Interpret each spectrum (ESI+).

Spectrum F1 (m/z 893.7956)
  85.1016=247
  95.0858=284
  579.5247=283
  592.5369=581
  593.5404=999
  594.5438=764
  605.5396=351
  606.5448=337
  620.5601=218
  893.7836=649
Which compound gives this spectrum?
Best ion formula, uncertain: C59H105O5+. Another ion of the same compound would help confirm this. Observed at 17.7 min. CE 25.

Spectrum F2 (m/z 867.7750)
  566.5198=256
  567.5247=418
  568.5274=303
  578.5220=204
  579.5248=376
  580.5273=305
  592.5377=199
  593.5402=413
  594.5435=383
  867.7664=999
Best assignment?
No confident formula. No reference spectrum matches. The spectrum may be mixed. Observed at 17.7 min. CE 25.

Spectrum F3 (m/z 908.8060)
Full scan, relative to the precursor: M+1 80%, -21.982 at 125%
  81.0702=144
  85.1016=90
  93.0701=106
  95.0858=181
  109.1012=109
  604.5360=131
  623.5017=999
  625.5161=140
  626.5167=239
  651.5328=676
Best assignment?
Fragments with one fitting formula: 109.1012 C8H13+, 95.0858 C7H11+, 93.0701 C7H9+, 85.1016 C6H13+, 81.0702 C6H9+. No confident formula. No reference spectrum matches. Observed at 17.7 min. CE 25.

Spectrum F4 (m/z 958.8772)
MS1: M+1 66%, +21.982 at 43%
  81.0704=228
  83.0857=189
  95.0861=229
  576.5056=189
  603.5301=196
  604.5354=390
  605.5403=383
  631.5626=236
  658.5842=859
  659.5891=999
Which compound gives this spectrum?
Composition C61H116NO6+; not identified further. Observed at 17.8 min. CE 25.

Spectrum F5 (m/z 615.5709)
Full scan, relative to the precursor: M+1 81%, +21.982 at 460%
  81.0703=828 C6H9+
  83.0859=948 C6H11+
  85.1015=351 C6H13+
  95.0857=942 C7H11+
  97.1014=999 C7H13+
  109.1013=575 C8H13+
  111.1169=475 C8H15+
  121.1011=383 C9H13+
  123.1168=316 C9H15+
  135.1167=311 C10H15+
Best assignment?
Best ion formula, uncertain: C41H75O3+. Observed at 17.7 min. CE 25.

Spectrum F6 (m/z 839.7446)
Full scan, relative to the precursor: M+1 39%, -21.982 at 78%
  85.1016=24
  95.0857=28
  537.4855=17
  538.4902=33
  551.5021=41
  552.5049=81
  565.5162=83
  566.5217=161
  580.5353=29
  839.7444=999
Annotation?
Composition C53H100NaO5+; not identified further. Another ion of the same compound would help confirm this. Observed at 17.8 min. CE 25.

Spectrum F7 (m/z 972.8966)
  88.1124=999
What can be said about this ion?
Best ion formula, uncertain: C62H118NO6+. Observed at 17.6 min. CE 25.

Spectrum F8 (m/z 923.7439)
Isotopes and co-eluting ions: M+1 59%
  81.0703=85 C6H9+
  85.1015=64 C6H13+
  88.1124=117
  95.0857=90 C7H11+
  303.2678=89 C21H35O+
  339.2895=83 C21H39O3+
  603.5328=71
  641.5494=142 C42H73O4+
  855.7397=94
  923.7481=999 C57H104KO6+ (precursor)
Which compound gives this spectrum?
Best ion formula, uncertain: C57H104KO6+. Observed at 17.6 min. CE 25.

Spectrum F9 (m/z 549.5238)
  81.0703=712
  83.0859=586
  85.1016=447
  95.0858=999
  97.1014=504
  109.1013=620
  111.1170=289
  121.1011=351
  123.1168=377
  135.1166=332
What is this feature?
Tentative formulas, best first: C36H69O3+ (97% of fragment height). Assuming C36H69O3+: fragments: 135.1166 C10H15+, 123.1168 C9H15+, 121.1011 C9H13+, 111.1170 C8H15+, 109.1013 C8H13+, 97.1014 C7H13+, 95.0858 C7H11+, 85.1016 C6H13+, 83.0859 C6H11+, 81.0703 C6H9+. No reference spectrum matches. The spectrum may be mixed. Observed at 17.6 min. CE 25.

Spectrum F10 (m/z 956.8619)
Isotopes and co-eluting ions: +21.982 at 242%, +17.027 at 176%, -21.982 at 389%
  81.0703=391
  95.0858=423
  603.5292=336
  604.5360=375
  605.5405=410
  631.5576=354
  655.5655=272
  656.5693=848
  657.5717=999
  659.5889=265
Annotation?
Fragments with one fitting formula: 95.0858 C7H11+, 81.0703 C6H9+. No confident formula. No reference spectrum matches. Observed at 17.6 min. CE 25.

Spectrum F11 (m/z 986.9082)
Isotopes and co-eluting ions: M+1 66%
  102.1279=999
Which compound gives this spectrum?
Best ion formula, uncertain: C63H120NO6+. Class: Glycerolipids. Observed at 17.6 min. CE 25.

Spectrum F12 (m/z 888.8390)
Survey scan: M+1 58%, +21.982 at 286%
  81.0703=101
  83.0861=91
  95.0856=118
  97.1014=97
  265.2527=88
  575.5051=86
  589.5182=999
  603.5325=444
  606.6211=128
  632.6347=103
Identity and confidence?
Fragments with one fitting formula: 97.1014 C7H13+, 95.0856 C7H11+, 83.0861 C6H11+, 81.0703 C6H9+. No confident formula. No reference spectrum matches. Observed at 17.7 min. CE 25.

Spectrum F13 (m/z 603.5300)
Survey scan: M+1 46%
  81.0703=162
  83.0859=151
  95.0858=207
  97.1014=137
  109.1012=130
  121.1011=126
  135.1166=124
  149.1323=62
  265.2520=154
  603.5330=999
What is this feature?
Fragments with one fitting formula: 149.1323 C11H17+, 135.1166 C10H15+, 121.1011 C9H13+, 109.1012 C8H13+, 97.1014 C7H13+, 95.0858 C7H11+, 83.0859 C6H11+, 81.0703 C6H9+. No confident formula. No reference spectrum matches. Observed at 17.8 min. CE 25.

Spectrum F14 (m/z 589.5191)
  81.0703=322 C6H9+
  83.0859=906 C6H11+
  85.1015=218 C6H13+
  95.0858=383 C7H11+
  97.1014=999 C7H13+
  109.1013=234 C8H13+
  111.1169=485 C8H15+
  121.1012=166 C9H13+
  123.1167=138 C9H15+
  135.1166=140 C10H15+
Best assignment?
C38H69O4+; most likely C38H70O5 as [M+H-H2O]+. No structure assigned. Class: Glycerolipids. The spectrum may be mixed. Observed at 17.7 min. CE 25.

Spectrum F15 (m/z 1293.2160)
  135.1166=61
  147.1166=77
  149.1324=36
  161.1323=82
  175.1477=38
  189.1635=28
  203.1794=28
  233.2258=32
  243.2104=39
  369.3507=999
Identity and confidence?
Fragments with one fitting formula: 161.1323 C12H17+, 147.1166 C11H15+, 135.1166 C10H15+. No confident formula. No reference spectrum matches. Observed at 17.8 min. CE 25.

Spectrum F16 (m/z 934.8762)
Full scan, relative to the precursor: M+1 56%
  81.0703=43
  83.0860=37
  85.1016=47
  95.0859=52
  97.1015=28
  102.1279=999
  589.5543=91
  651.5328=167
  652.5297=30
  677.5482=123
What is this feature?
Fragments with one fitting formula: 102.1279 C6H16N+, 95.0859 C7H11+. No confident formula. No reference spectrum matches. Observed at 17.6 min. CE 25.

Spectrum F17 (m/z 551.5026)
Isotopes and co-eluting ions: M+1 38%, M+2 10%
  81.0703=120 C6H9+
  83.0859=118 C6H11+
  85.1015=151 C6H13+
  95.0858=194 C7H11+
  97.1014=81 C7H13+
  109.1013=133 C8H13+
  123.1168=78 C9H15+
  137.1321=35 C10H17+
  239.2364=150 C16H31O+
  551.5015=999 C35H67O4+ (precursor)
Identity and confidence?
Composition C35H67O4+; not identified further. Class: Glycerolipids. Observed at 17.7 min. CE 25.

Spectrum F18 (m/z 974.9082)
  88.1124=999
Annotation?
Best ion formula, uncertain: C62H120NO6+. Class: Glycerolipids. Observed at 17.8 min. CE 25.

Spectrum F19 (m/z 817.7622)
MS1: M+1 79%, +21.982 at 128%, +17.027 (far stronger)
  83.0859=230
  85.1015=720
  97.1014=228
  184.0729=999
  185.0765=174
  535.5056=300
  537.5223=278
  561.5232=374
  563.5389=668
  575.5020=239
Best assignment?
Fragments with one fitting formula: 97.1014 C7H13+, 85.1015 C6H13+, 83.0859 C6H11+. No confident formula. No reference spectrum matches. Observed at 17.8 min. CE 25.

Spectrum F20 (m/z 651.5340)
  81.0703=821 C6H9+
  93.0702=213 C7H9+
  95.0858=498 C7H11+
  97.1015=205 C7H13+
  109.1013=323 C8H13+
  121.1013=210 C9H13+
  135.1168=191 C10H15+
  363.3251=999 C24H43O2+
  369.3512=196 C27H45+
  375.3250=258 C25H43O2+
What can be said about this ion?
Best ion formula, uncertain: C43H71O4+. The spectrum may be mixed. Observed at 17.8 min. CE 25.

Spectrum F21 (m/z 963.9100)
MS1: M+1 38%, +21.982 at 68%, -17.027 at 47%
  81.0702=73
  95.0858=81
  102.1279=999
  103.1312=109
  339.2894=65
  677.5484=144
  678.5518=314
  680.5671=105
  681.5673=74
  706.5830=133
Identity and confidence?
Fragments with one fitting formula: 102.1279 C6H16N+, 95.0858 C7H11+, 81.0702 C6H9+. No confident formula. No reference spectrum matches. Observed at 17.9 min. CE 25.

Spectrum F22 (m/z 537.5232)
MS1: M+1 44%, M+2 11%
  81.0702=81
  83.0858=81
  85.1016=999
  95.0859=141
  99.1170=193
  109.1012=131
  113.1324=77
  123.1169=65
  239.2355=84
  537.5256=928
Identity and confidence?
Tentative formulas, best first: C35H69O3+ (86% of fragment height). The first would be C35H68O3 as [M+H]+. Assuming C35H69O3+: main product ions: 123.1169 C9H15+, 113.1324 C8H17+, 109.1012 C8H13+, 99.1170 C7H15+, 95.0859 C7H11+, 85.1016 C6H13+, 83.0858 C6H11+, 81.0702 C6H9+. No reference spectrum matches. Observed at 17.8 min. CE 25.

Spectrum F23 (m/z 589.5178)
  81.0703=229 C6H9+
  83.0859=442 C6H11+
  85.1015=197 C6H13+
  95.0858=270 C7H11+
  97.1014=489 C7H13+
  109.1013=182 C8H13+
  111.1169=253 C8H15+
  121.1010=145 C9H13+
  135.1166=123 C10H15+
  589.5225=999 C38H69O4+ (precursor)
What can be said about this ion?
C38H69O4+; most likely C38H70O5 as [M+H-H2O]+. No structure assigned. Class: Glycerolipids. The spectrum may be mixed. Observed at 17.8 min. CE 25.

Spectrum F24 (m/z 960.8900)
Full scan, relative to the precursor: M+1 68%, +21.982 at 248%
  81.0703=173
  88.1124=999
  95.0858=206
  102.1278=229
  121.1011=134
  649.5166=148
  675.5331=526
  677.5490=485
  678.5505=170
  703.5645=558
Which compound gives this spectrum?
Fragments with one fitting formula: 121.1011 C9H13+, 102.1278 C6H16N+, 95.0858 C7H11+, 88.1124 C5H14N+, 81.0703 C6H9+. No confident formula. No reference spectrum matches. Observed at 17.8 min. CE 25.

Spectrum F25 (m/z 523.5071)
  81.0703=249 C6H9+
  83.0859=209 C6H11+
  85.1015=999 C6H13+
  95.0858=470 C7H11+
  97.1015=167 C7H13+
  109.1013=283 C8H13+
  123.1168=168 C9H15+
  184.0730=191
  211.2053=227 C14H27O+
  239.2364=170 C16H31O+
Annotation?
Best ion formula, uncertain: C34H67O3+. The spectrum may be mixed. Observed at 17.8 min. CE 25.

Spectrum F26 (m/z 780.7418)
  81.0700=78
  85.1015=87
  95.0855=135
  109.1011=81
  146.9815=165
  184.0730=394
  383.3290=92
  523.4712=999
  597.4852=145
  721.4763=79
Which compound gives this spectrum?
Fragments with one fitting formula: 109.1011 C8H13+, 95.0855 C7H11+, 85.1015 C6H13+, 81.0700 C6H9+. No confident formula. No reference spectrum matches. Observed at 17.7 min. CE 25.

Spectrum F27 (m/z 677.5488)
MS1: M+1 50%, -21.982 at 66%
  79.0546=118 C6H7+
  81.0703=201 C6H9+
  83.0859=120 C6H11+
  91.0545=160 C7H7+
  93.0701=158 C7H9+
  95.0858=231 C7H11+
  109.1013=128 C8H13+
  121.1011=111 C9H13+
  131.0853=110 C10H11+
  677.5473=999 C45H73O4+ (precursor)
What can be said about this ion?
Best ion formula, uncertain: C45H73O4+. Observed at 17.8 min. CE 25.

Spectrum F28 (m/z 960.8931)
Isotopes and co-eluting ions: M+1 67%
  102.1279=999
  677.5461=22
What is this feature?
Best ion formula, uncertain: C61H118NO6+. Class: Glycerolipids. Observed at 17.6 min. CE 25.

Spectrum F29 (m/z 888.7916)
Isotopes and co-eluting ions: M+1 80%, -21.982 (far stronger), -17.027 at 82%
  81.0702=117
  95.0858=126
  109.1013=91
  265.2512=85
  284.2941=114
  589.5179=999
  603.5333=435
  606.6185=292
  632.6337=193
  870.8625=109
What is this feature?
Fragments with one fitting formula: 109.1013 C8H13+, 95.0858 C7H11+, 81.0702 C6H9+. No confident formula. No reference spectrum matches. Observed at 17.7 min. CE 25.

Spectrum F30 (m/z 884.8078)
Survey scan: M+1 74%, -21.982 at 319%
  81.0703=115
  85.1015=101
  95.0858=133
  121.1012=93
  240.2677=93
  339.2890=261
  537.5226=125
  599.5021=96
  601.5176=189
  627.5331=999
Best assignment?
Composition C57H106NO5+; not identified further. This scan alone may not settle the call. Observed at 17.8 min. CE 25.

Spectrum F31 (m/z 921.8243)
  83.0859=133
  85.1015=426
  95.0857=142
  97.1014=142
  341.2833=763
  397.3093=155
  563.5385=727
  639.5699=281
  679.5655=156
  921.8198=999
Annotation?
Fragments with one fitting formula: 97.1014 C7H13+, 95.0857 C7H11+, 85.1015 C6H13+, 83.0859 C6H11+. No confident formula. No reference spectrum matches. Observed at 17.9 min. CE 25.

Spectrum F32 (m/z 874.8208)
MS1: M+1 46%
  81.0703=222 C6H9+
  83.0859=403 C6H11+
  85.1016=178 C6H13+
  95.0858=264 C7H11+
  97.1014=453 C7H13+
  111.1170=278 C8H15+
  575.5192=999
  577.5220=182
  589.5534=660
  603.5365=454 C39H71O4+
Which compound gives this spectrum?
Best ion formula, uncertain: C56H108NO5+. This scan alone may not settle the call. Observed at 17.8 min. CE 25.

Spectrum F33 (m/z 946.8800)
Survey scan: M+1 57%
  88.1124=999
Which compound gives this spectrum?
Best ion formula, uncertain: C60H116NO6+. This scan alone may not settle the call. Observed at 17.6 min. CE 25.

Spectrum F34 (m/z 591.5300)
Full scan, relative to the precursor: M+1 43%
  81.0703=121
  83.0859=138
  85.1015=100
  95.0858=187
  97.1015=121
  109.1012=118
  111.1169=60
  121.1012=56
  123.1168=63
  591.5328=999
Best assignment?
Fragments with one fitting formula: 123.1168 C9H15+, 121.1012 C9H13+, 111.1169 C8H15+, 109.1012 C8H13+, 97.1015 C7H13+, 95.0858 C7H11+, 85.1015 C6H13+, 83.0859 C6H11+, 81.0703 C6H9+. Tentative formulas, best first: C33H71N2O6+ (92% of fragment height). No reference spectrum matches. Observed at 17.8 min. CE 25.

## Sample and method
Species: Homo sapiens
MS platform: ABI Sciex 6600 TripleTOF
Genotype: circLARP2 knockout
Strain: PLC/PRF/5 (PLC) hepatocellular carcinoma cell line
Material: Cultured cells
Run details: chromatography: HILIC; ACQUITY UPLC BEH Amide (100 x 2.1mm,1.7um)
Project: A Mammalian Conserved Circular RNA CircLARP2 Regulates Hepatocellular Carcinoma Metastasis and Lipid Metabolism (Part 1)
